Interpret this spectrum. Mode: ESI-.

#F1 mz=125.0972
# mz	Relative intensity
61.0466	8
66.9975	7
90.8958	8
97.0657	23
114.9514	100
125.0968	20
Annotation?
Best ion formula, uncertain: C8H13O-. Some main peaks are unassigned, so the spectrum may be mixed.
